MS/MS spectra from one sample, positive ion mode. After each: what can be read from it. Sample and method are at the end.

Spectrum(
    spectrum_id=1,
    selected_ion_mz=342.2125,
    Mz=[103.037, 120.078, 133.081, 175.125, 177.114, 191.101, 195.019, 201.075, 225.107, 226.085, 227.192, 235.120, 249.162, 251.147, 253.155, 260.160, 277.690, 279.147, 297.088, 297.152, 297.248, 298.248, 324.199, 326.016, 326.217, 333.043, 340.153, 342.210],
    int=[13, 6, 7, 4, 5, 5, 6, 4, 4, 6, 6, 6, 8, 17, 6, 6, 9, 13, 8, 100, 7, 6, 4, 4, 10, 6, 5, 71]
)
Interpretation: Mass differences fit C2H7N to 297.152, C3H9NO2 to 251.147. No formula scored well. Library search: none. tR 130 s.

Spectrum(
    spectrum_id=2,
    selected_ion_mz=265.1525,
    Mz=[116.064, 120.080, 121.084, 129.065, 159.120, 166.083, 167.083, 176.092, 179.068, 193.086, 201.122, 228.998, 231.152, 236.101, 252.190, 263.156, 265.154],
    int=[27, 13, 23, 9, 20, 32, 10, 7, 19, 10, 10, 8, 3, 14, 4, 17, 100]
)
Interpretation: Tentative composition C14H21N2O3+. A better scan would help confirm this. tR 131 s.

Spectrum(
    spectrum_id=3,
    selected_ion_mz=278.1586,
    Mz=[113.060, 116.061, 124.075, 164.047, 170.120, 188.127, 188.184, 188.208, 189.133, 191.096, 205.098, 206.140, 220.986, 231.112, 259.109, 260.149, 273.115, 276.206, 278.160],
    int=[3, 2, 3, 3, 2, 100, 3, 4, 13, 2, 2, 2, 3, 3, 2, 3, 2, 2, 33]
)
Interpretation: Tentative composition C12H24NO6+. tR 133 s.
Annotated peaks: 188.127 = C9H18NO3+ loss of C3H6O3; 278.160 = C12H24NO6+ precursor

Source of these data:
Species: Homo sapiens
Mass spectrometer: maXis
Study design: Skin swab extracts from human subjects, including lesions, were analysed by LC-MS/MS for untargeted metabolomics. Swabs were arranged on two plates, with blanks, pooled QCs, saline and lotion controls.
Preparation in this study: Skin swab extracts analysed by LC-MS/MS on a maXis qTOF instrument.
Material: skin swab extract
Study: skin swabs
